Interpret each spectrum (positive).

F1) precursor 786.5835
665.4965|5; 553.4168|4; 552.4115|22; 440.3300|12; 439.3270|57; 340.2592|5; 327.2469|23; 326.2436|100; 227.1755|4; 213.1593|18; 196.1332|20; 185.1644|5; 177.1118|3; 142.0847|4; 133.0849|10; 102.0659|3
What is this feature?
Tentatively CNC(C(=O)NC(C(=O)N(C)C(C(=O)N(C)C(C(=O)N(C)C(C(=O)N(C)C(C(=O)NCCc1ccccc1)C(C)C)C(C)C)C(C)C)C(C)C)C(C)C)C(C)C or a related isomer (C43H75N7O6, [M+H]+). (p = 0.51). It comes off at 516 s.
Chance of each structure for C43H75N7O6 [M+H]+: CNC(C(=O)NC(C(=O)N(C)C(C(=O)N(C)C(C(=O)N(C)C(C(=O)N(C)C(C(=O)NCCc1ccccc1)C(C)C)C(C)C)C(C)C)C(C)C)C(C)C)C(C)C: 33%; CC(C)C(N)C(=O)N(C)C(C(=O)N(C)C(C(=O)N(C)C(C(=O)N(C)C(C(=O)N(C)C(C(=O)NCCc1ccccc1)C(C)C)C(C)C)C(C)C)C(C)C)C(C)C (in silico): 4%; other: 63%
Peaks: m/z 213.1593 C11H21N2O2+; m/z 196.1332 C11H18NO2+; m/z 185.1644 C10H21N2O+; m/z 142.0847 C7H12NO2+

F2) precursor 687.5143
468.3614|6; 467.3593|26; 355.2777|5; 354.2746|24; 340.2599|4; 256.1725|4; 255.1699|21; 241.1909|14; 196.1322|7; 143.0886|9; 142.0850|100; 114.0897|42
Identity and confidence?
Best ion formula, uncertain: C38H67N6O5+. (p = 0.69). It comes off at 486 s.
Peaks: m/z 196.1322 C11H18NO2+; m/z 142.0850 C7H12NO2+; m/z 114.0897 C6H12NO+

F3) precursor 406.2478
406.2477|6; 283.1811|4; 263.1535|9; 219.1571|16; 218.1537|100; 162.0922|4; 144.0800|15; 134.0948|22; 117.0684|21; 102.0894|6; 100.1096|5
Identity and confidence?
Likely formula C25H31N3O2 ([M+H]+, ion C25H32N3O2+). (p = 0.82). It comes off at 490 s.
Peaks: m/z 406.2477 precursor; m/z 263.1535 C18H19N2+; m/z 218.1537 C14H20NO+; m/z 144.0800 C10H10N+; m/z 134.0948 C9H12N+; m/z 117.0684 C9H9+; m/z 102.0894 C5H12NO+; m/z 100.1096 C6H14N+

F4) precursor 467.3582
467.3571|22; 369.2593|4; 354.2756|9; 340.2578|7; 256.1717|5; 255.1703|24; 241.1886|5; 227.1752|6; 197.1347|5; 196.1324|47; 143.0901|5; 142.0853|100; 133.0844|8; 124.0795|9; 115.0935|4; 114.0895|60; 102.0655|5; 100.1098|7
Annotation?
Formula candidates: C25H47N4O4+, score 0.13. Fragments with one fitting formula: 100.1098 C6H14N+. It comes off at 520 s.

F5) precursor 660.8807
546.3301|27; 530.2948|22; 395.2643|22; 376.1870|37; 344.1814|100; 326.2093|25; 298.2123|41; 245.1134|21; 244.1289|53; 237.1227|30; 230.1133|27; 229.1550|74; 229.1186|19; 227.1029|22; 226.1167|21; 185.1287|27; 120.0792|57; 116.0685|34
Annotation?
Fragments with one fitting formula: 116.0685 C5H10NO2+. It comes off at 391 s.

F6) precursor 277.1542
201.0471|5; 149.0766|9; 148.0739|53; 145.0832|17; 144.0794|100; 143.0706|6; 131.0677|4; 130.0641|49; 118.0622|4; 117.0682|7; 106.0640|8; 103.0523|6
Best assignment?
Best ion formula, uncertain: C15H21N2O3+. (p = 0.60). It comes off at 467 s.
Peaks: m/z 148.0739 C9H10NO+; m/z 144.0794 C10H10N+; m/z 143.0706 C7H11O3+; m/z 130.0641 C9H8N+; m/z 117.0682 C9H9+; m/z 106.0640 C7H8N+; m/z 103.0523 C8H7+

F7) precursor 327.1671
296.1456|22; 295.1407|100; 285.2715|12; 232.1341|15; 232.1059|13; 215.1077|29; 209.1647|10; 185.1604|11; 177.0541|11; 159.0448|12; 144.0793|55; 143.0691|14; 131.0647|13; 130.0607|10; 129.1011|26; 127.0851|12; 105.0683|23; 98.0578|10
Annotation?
Precursor loses CH4O to 295.1407. It comes off at 447 s.

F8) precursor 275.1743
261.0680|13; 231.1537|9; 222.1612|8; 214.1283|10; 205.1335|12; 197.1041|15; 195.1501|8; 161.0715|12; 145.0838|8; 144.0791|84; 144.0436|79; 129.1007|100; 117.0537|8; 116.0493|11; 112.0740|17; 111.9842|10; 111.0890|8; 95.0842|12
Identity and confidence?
Likely formula C16H22N2O2 ([M+H]+, ion C16H23N2O2+). A better scan would help confirm this. (p = 0.72). It comes off at 396 s.
Chance of each structure for C16H22N2O2 [M+H]+: 6-hydroxy-N-[2-(1H-indol-3-yl)ethyl]hexanamide, O=C(CCCCCO)NCCc1c[nH]c2ccccc12: 11%; 2-Hydroxy-N-[2-(1H-indol-3-yl)ethyl]-3-methylpentanamide, CCC(C)C(O)C(=O)NCCc1c[nH]c2ccccc12: 3%; N-[2-(1H-indol-3-yl)ethyl]-4-methoxypentanamide, COC(C)CCC(=O)NCCc1c[nH]c2ccccc12: 3%; other: 83%
Peaks: m/z 205.1335 C12H17N2O+; m/z 197.1041 C13H13N2+; m/z 144.0791 C10H10N+; m/z 144.0436 C9H6NO+; m/z 129.1007 C6H13N2O+; m/z 116.0493 C8H6N+; m/z 112.0740 C6H10NO+; m/z 111.0890 C6H11N2+; m/z 95.0842 C7H11+

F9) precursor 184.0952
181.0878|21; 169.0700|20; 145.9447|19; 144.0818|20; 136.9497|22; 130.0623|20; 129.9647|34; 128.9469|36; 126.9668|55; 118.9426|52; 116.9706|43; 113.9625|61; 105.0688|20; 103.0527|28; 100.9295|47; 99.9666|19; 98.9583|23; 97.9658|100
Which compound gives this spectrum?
Best ion formula, uncertain: C9H14NO3+. Much of the strong signal is not assigned to this ion. It comes off at 467 s.

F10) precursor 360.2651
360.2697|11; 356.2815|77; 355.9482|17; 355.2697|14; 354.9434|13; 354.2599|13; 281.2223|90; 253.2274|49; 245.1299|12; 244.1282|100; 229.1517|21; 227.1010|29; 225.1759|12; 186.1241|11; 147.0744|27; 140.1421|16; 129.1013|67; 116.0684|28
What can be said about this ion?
Fragments with one fitting formula: 140.1421 C9H18N+, 116.0684 C5H10NO2+. It comes off at 392 s.

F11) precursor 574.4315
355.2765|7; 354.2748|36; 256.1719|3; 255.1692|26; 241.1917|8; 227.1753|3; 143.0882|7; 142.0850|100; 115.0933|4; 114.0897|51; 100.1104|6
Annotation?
Tentatively Rhabdopeptide 1, CNC(CC(C)C)C(=O)N(C)C(C(=O)NC(C(=O)N(C)C(C(=O)NCCc1ccccc1)C(C)C)C(C)C)C(C)C or a related isomer (C32H55N5O4, [M+H]+). (p = 0.51). It comes off at 448 s.
Chance of each structure for C32H55N5O4 [M+H]+: Rhabdopeptide 1, CNC(CC(C)C)C(=O)N(C)C(C(=O)NC(C(=O)N(C)C(C(=O)NCCc1ccccc1)C(C)C)C(C)C)C(C)C: 28%; CNC(CC(C)C)C(=O)N(C)C(C(=O)N(C)C(C(=O)NC(C(=O)NCCc1ccccc1)C(C)C)C(C)C)C(C)C (in silico): 6%; other: 66%
Peaks: m/z 241.1917 C18H25+; m/z 142.0850 C7H12NO2+; m/z 114.0897 C6H12NO+; m/z 100.1104 C6H14N+

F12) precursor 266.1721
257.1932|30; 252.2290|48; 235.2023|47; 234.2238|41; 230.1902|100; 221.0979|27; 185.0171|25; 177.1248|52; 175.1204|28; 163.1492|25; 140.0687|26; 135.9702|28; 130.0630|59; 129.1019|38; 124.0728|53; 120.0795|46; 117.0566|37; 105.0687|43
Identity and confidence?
No confident match or formula. It comes off at 408 s.

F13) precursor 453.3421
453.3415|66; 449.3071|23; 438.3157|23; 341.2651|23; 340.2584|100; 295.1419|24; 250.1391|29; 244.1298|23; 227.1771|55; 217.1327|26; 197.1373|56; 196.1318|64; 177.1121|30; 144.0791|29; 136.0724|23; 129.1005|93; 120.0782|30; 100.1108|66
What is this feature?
The ion at 227.1771 would be the monomer if this is a proton-bound dimer. Fragments with one fitting formula: 100.1108 C6H14N+. It comes off at 460 s.

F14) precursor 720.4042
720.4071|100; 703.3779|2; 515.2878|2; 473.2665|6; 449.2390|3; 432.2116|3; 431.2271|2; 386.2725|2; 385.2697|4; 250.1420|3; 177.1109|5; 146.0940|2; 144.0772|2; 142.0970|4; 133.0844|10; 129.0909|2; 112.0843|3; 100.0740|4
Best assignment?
Formula candidates: C37H58N3O11+, score 0.18. Precursor loses NH3 to 703.3779. It comes off at 493 s.

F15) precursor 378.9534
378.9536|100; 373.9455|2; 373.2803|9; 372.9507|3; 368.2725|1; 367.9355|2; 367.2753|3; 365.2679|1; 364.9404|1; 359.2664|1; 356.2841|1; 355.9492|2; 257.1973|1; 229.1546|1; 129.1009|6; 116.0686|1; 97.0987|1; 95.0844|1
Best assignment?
Fragments with one fitting formula: 116.0686 C5H10NO2+, 97.0987 C7H13+. It comes off at 390 s.

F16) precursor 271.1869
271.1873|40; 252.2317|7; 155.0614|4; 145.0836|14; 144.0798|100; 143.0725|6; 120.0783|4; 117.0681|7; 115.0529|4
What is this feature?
No confident match or formula. It comes off at 448 s.

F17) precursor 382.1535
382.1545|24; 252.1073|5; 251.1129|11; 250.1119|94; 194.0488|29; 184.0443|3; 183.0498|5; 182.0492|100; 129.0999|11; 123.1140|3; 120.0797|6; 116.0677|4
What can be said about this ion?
[M+H]+ of C16H23N5O4S, probably CSc1nc(NCC=C(C)C)c2ncn(C3OC(CO)C(O)C3O)c2n1. Class: Purine nucleosides. (p = 0.75). It comes off at 408 s.
Chance of each structure for C16H23N5O4S [M+H]+: CSc1nc(NCC=C(C)C)c2ncn(C3OC(CO)C(O)C3O)c2n1: 75%; other: 25%
Peaks: m/z 382.1545 precursor; m/z 250.1119 C11H16N5S+ from *n1cnc2c(NCC=C(C)C)nc(SC)nc21; m/z 194.0488 C7H8N5S+; m/z 129.0999 C6H13N2O+; m/z 120.0797 C8H10N+

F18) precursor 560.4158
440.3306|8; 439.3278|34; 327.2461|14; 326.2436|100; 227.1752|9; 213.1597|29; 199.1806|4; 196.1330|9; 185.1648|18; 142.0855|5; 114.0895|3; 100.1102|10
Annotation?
Tentatively CNC(C(=O)NC(C(=O)N(C)C(C(=O)N(C)C(C(=O)NCCc1ccccc1)C(C)C)C(C)C)C(C)C)C(C)C or a related isomer (C31H53N5O4, [M+H]+). (p = 0.55). It comes off at 437 s.
Chance of each structure for C31H53N5O4 [M+H]+: CNC(C(=O)NC(C(=O)N(C)C(C(=O)N(C)C(C(=O)NCCc1ccccc1)C(C)C)C(C)C)C(C)C)C(C)C: 55%; CC(C)C(N)C(=O)N(C)C(C(=O)N(C)C(C(=O)N(C)C(C(=O)NCCc1ccccc1)C(C)C)C(C)C)C(C)C (in silico): 4%; other: 41%
Peaks: m/z 196.1330 C11H18NO2+; m/z 185.1648 C10H21N2O+; m/z 142.0855 C7H12NO2+; m/z 100.1102 C6H14N+

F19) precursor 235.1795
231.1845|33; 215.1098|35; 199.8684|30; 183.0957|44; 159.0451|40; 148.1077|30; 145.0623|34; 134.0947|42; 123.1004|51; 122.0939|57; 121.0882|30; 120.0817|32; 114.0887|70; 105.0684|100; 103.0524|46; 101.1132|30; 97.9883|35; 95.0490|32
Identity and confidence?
Formula candidates: C14H23N2O+, score 0.26. It comes off at 520 s.

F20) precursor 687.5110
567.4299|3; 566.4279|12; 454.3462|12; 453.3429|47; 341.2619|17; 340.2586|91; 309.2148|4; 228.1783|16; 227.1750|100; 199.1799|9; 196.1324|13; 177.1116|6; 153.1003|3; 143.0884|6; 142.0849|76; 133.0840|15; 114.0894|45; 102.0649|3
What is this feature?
Tentatively CNC(C(=O)N(C)C(C(=O)N(C)C(C(=O)N(C)C(C(=O)N(C)C(C(=O)NCCc1ccccc1)C(C)C)C(C)C)C(C)C)C(C)C)C(C)C or a related isomer (C38H66N6O5, [M+H]+). (p = 0.52). It comes off at 512 s.
Chance of each structure for C38H66N6O5 [M+H]+: CNC(C(=O)N(C)C(C(=O)N(C)C(C(=O)N(C)C(C(=O)N(C)C(C(=O)NCCc1ccccc1)C(C)C)C(C)C)C(C)C)C(C)C)C(C)C: 35%; CNC(CC(C)C)C(=O)NC(C(=O)N(C)C(C(=O)N(C)C(C(=O)N(C)C(C(=O)NCCc1ccccc1)C(C)C)C(C)C)C(C)C)C(C)C: 4%; other: 61%
Peaks: m/z 199.1799 C11H23N2O+; m/z 196.1324 C11H18NO2+; m/z 142.0849 C7H12NO2+; m/z 114.0894 C6H12NO+

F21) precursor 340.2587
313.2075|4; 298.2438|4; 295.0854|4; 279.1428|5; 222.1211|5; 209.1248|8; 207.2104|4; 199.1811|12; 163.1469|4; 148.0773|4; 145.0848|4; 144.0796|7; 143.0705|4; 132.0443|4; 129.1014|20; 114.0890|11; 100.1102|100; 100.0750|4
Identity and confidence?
Formula candidates: C18H34N3O3+, score 0.25; C23H34NO+, score 0.14. Fragments with one fitting formula: 100.1102 C6H14N+. It comes off at 455 s.

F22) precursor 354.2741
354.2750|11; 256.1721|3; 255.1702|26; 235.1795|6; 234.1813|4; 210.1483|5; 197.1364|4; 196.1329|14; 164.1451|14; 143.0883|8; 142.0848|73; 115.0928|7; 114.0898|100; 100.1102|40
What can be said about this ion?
Formula candidates: C19H36N3O3+, score 0.35. Fragments with one fitting formula: 100.1102 C6H14N+. It comes off at 521 s.

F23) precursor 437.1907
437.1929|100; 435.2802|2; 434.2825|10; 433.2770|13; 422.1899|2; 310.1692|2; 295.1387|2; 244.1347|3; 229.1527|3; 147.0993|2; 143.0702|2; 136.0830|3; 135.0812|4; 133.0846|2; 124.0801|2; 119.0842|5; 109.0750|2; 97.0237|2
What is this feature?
Best ion formula, uncertain: C24H30NaO6+. Another ion of the same compound would help confirm this. It comes off at 507 s.

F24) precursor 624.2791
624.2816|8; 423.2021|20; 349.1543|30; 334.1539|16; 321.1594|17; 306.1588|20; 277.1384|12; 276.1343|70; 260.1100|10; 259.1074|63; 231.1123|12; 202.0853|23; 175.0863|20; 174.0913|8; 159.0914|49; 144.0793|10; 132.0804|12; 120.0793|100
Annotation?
Tentatively CC1OC(=O)CCNC(=O)C(Cc2c[nH]c3ccccc23)NC(=O)C(Cc2ccccc2)NC(=O)C1NC(=O)Cc1ccccc1 or a related isomer (C35H37N5O6, [M+H]+). (p = 0.52). It comes off at 470 s.
Chance of each structure for C35H37N5O6 [M+H]+: CC1OC(=O)CCNC(=O)C(Cc2c[nH]c3ccccc23)NC(=O)C(Cc2ccccc2)NC(=O)C1NC(=O)Cc1ccccc1: 38%; CC1OC(=O)CCNC(=O)C(Cc2ccccc2)NC(=O)C(Cc2c[nH]c3ccccc23)NC(=O)C1NC(=O)Cc1ccccc1: 7%; other: 55%
Peaks: m/z 624.2816 precursor; m/z 306.1588 C19H20N3O+; m/z 202.0853 C12H12NO2+; m/z 175.0863 C10H11N2O+; m/z 174.0913 C11H12NO+; m/z 159.0914 C10H11N2+; m/z 144.0793 C10H10N+; m/z 132.0804 C9H10N+; m/z 120.0793 C8H10N+

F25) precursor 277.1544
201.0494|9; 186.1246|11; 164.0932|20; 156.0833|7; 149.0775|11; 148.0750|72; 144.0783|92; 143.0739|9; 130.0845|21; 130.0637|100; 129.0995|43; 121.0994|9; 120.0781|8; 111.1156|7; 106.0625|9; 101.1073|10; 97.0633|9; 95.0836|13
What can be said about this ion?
Formula candidates: C15H21N2O3+, score 0.37; C12H25N2O3S+, score 0.10. Fragments with one fitting formula: 111.1156 C8H15+, 101.1073 C5H13N2+. It comes off at 432 s.

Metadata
Organism: Xenorhabdus
Acquired on: impact
Preparation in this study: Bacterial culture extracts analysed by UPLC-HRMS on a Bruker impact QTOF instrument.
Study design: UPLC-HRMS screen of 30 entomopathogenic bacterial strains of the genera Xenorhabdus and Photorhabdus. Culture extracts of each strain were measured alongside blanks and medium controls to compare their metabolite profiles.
Project: Xenorhabdus Photorhabdus GoetheUni
